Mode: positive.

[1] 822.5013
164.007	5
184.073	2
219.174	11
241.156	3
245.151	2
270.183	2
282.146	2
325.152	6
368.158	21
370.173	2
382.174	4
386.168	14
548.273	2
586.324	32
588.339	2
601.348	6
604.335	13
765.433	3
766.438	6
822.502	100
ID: Ion C48H69N3NaO7+, likely [M+Na]+ of C48H69N3O7; structure open. Confidence 0.89. Elutes at 43.2 min.
Structure candidates for C48H69N3O7 [M+Na]+, most likely first: CC(C)(C)c1cc(Cn2c(=O)n(Cc3cc(C(C)(C)C)c(O)c(C(C)(C)C)c3)c(=O)n(Cc3cc(C(C)(C)C)c(O)c(C(C)(C)CO)c3)c2=O)cc(C(C)(C)C)c1O (in silico) 7%; CC(C)(C)c1cc(Cn2c(=O)n(Cc3cc(C(C)(C)C)c(O)c(C(C)(C)C)c3)c(=O)n(C(O)c3cc(C(C)(C)C)c(O)c(C(C)(C)C)c3)c2=O)cc(C(C)(C)C)c1O (in silico) 4%; CC(C)(C)c1cc(Cn2c(=O)n(Cc3cc(C(C)(C)C)c(O)c(C(C)(C)C)c3)c(=O)n(Cc3cc(C(C)(C)C)c(O)c(C(C)(C)C)c3O)c2=O)cc(C(C)(C)C)c1O (in silico) 4%; not listed 85%
Fragment ions: 822.502 precursor; 766.438 C44H61N3NaO7+ (C4H8 lost); 588.339 C33H47N3NaO5+; 586.324 C33H45N3NaO5+; 386.168 C18H25N3NaO5+; 382.174 C19H25N3NaO4+; 370.173 C18H25N3NaO4+; 368.158 C18H23N3NaO4+; 325.152 C17H22N2NaO3+; 282.146 C16H21NNaO2+; 270.183 C16H25NNaO+; 245.151 C14H22NaO2+; 241.156 C15H22NaO+; 219.174 C15H23O+; 184.073 C10H11NNaO+; 164.007 C4H3N3NaO3+

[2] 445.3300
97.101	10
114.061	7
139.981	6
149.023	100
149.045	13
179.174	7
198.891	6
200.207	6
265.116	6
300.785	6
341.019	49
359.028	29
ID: Reads as siloxane background ion. Confidence 0.95. Elutes at 43.5 min.

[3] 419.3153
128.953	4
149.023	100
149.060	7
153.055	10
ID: Ion C26H43O4+, likely [M+H]+ of C26H42O4; structure open. Class: Benzene and substituted derivatives. Confidence 0.80. Elutes at 43.6 min.
Structure candidates for C26H42O4 [M+H]+, most likely first: Diisononyl phthalate, CC(C)CCCCCCOC(=O)c1ccccc1C(=O)OCCCCCCC(C)C 9%; Octyl decyl phthalate, CCCCCCCCCCOC(=O)c1ccccc1C(=O)OCCCCCCCC 6%; 1-O-dodecyl 2-O-(4-methylpentyl) benzene-1,2-dicarboxylate, CCCCCCCCCCCCOC(=O)c1ccccc1C(=O)OCCCC(C)C 4%; Dinonyl phthalate, CCCCCCCCCOC(=O)c1ccccc1C(=O)OCCCCCCCCC 4%; 2-O-butan-2-yl 1-O-tetradecyl benzene-1,2-dicarboxylate, CCCCCCCCCCCCCCOC(=O)c1ccccc1C(=O)OC(C)CC 3%; not listed 74%
Fragment ions: 153.055 C8H9O3+; 149.060 C9H9O2+; 149.023 C8H5O3+

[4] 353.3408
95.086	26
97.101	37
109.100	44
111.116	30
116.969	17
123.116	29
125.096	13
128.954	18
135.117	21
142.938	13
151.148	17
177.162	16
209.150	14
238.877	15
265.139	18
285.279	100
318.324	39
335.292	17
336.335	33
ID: Ion C23H45O2+, likely [M+H]+ of C23H44O2; structure open. Confidence 0.83. Elutes at 43.7 min.
Fragment ions: 285.279 C18H37O2+ (C5H8 lost); 151.148 C11H19+; 135.117 C10H15+; 125.096 C8H13O+; 123.116 C9H15+; 111.116 C8H15+; 109.100 C8H13+; 97.101 C7H13+; 95.086 C7H11+

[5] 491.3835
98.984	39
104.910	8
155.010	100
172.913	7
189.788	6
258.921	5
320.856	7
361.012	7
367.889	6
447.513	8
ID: Tentative composition C29H51N2O4+. A better scan would help confirm this. Elutes at 43.8 min.

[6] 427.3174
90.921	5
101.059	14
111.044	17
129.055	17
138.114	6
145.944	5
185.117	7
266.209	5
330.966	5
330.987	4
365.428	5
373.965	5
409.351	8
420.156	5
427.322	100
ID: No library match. No formula scored well. By mass alone: 129.055 C6H9O3+, 111.044 C6H7O2+. Elutes at 44.3 min.

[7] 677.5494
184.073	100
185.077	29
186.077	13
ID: Reads as inorganic or metal-containing ion. A better scan would help confirm this. Confidence 0.78. Elutes at 44.5 min.

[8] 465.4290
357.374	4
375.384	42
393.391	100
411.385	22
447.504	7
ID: Tentative composition C30H57O3+. Another ion of the same compound would help confirm this. Some main peaks are unassigned, so the spectrum may be mixed. Elutes at 45.1 min.

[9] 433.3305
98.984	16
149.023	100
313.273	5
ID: Tentative composition C27H45O4+. Confidence 0.58. Elutes at 45.2 min.
Structure candidates for C27H44O4 [M+H]+, most likely first: 2-O-decyl 1-O-nonyl benzene-1,2-dicarboxylate, CCCCCCCCCCOC(=O)c1ccccc1C(=O)OCCCCCCCCC 16%; not listed 84%
Fragment ions: 313.273 C19H37O3+ (C8H8O lost); 149.023 C8H5O3+

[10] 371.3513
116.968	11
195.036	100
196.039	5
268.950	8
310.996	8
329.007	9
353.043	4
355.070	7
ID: Tentative composition C23H47O3+. Another ion of the same compound would help confirm this. Some main peaks are unassigned, so the spectrum may be mixed. Elutes at 45.4 min.

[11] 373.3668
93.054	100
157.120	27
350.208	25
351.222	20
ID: A weak lead: MG O-20:0, C23H48O3, [M+H]+. Confidence 0.53. Elutes at 45.5 min.
Fragment ions: 93.054 C3H9O3+

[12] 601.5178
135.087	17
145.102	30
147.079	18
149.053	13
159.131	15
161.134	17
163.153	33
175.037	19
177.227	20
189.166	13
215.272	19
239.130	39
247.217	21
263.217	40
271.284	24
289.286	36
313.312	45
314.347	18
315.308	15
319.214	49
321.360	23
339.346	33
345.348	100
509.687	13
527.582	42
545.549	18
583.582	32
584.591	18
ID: The ion is C39H69O4+. A better scan would help confirm this. Some main peaks are unassigned, so the spectrum may be mixed. Elutes at 45.6 min.

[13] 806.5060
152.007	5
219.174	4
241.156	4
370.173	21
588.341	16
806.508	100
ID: [M+Na]+ of C48H69N3O6; a weak lead is CC(C)Cc1cc(Cn2c(=O)n(Cc3cc(CC(C)C)c(O)c(C(C)(C)C)c3)c(=O)n(Cc3cc(CC(C)C)c(O)c(C(C)(C)C)c3)c2=O)cc(C(C)(C)C)c1O or something close to it. Class: Benzene and substituted derivatives. Confidence 0.51. Elutes at 45.8 min.
Structure candidates for C48H69N3O6 [M+Na]+, most likely first: Irganox 3114, CC(C)(C)c1cc(Cn2c(=O)n(Cc3cc(C(C)(C)C)c(O)c(C(C)(C)C)c3)c(=O)n(Cc3cc(C(C)(C)C)c(O)c(C(C)(C)C)c3)c2=O)cc(C(C)(C)C)c1O 30%; CC(C)Cc1cc(Cn2c(=O)n(Cc3cc(CC(C)C)c(O)c(C(C)(C)C)c3)c(=O)n(Cc3cc(CC(C)C)c(O)c(C(C)(C)C)c3)c2=O)cc(C(C)(C)C)c1O 3%; not listed 67%
Fragment ions: 806.508 precursor; 370.173 C18H25N3NaO4+; 241.156 C15H22NaO+; 219.174 C15H23O+; 152.007 C3H3N3NaO3+

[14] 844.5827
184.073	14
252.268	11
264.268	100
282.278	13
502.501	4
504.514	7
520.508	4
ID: A weak lead: PE 44:8, C49H82NO8P, [M+H]+. A better scan would help confirm this. Confidence 0.69. Elutes at 46.0 min.
Fragment ions: 520.508 C34H66NO2+; 504.514 C34H66NO+; 282.278 C18H36NO+; 264.268 C18H34N+; 252.268 C17H34N+; 184.073 C5H15NO4P+

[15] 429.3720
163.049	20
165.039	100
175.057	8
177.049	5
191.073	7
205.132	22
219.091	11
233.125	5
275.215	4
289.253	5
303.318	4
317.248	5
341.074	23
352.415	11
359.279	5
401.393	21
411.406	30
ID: The ion is C29H49O2+. A better scan would help confirm this. Some main peaks are unassigned, so the spectrum may be mixed. Elutes at 46.3 min.

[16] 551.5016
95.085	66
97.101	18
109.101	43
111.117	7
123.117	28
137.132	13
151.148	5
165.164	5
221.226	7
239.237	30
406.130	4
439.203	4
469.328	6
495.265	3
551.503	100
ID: The ion is C35H67O4+. Class: Glycerolipids. Confidence 1.00. Elutes at 46.6 min.
Fragment ions: 551.503 precursor; 239.237 C16H31O+; 221.226 C16H29+; 165.164 C12H21+; 151.148 C11H19+; 137.132 C10H17+; 123.117 C9H15+; 111.117 C8H15+; 109.101 C8H13+; 97.101 C7H13+; 95.085 C7H11+

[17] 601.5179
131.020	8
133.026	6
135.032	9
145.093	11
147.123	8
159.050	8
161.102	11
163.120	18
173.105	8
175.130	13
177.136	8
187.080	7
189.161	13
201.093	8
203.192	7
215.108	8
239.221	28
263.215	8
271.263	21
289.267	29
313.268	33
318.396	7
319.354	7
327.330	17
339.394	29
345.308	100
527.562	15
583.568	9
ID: Tentative composition C39H69O4+. Some main peaks are unassigned, so the spectrum may be mixed. Elutes at 46.8 min.

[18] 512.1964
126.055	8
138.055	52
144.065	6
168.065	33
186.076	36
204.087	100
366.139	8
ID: [M+H-H2O]+ of C20H35NO15; a weak lead is globo-H, CC(=O)NC1C(O)OC(CO)C(O)C1OC1OC(CO)C(O)C(O)C1OC1OC(C)C(O)C(O)C1O or something close to it. Confidence 0.52. Elutes at 46.8 min.
Structure candidates for C20H35NO15 [M+H-H2O]+, most likely first: globo-H, CC(=O)NC1C(O)OC(CO)C(O)C1OC1OC(CO)C(O)C(O)C1OC1OC(C)C(O)C(O)C1O 31%; Glycan Le-X Trisaccharide, CC(=O)NC1C(O)OC(CO)C(OC2OC(CO)C(O)C(O)C2O)C1OC1OC(C)C(O)C(O)C1O 8%; Glycan Le-A Trisaccharide, CC(=O)NC1C(O)OC(CO)C(OC2OC(C)C(O)C(O)C2O)C1OC1OC(CO)C(O)C(O)C1O 6%; not listed 55%
Fragment ions: 366.139 C14H24NO10+ (C6H10O4 lost); 204.087 C8H14NO5+; 186.076 C8H12NO4+; 168.065 C8H10NO3+; 144.065 C6H10NO3+; 138.055 C7H8NO2+; 126.055 C6H8NO2+

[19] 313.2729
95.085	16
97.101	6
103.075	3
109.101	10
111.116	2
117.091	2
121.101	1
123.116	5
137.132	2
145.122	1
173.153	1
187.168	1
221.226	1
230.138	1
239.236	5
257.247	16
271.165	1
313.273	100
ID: Probably MG 16:0, C19H38O4, as [M+H-H2O]+. Confidence 0.73. Elutes at 47.0 min.
Fragment ions: 313.273 precursor; 257.247 C16H33O2+ (C3H4O lost); 239.236 C16H31O+ (C3H6O2 lost); 221.226 C16H29+ (C3H8O3 lost); 187.168 C11H23O2+ (C8H14O lost); 173.153 C10H21O2+ (C9H16O lost); 145.122 C8H17O2+ (C11H20O lost); 137.132 C10H17+ (C9H20O3 lost); 123.116 C9H15+ (C10H22O3 lost); 121.101 C9H13+ (C10H24O3 lost); 117.091 C6H13O2+ (C13H24O lost); 111.116 C8H15+; 109.101 C8H13+; 103.075 C5H11O2+; 97.101 C7H13+; 95.085 C7H11+

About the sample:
Sample origin: Homo sapiens
MS platform: LTQ Orbitrap Velos
Preparation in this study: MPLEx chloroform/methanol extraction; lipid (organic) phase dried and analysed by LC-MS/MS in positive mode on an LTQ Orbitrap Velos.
Sample: time: 3 hours; material: Calu-3 2B4 cells; treatment: icMERS-CoV infection; method: lipidomics, positive mode
Project: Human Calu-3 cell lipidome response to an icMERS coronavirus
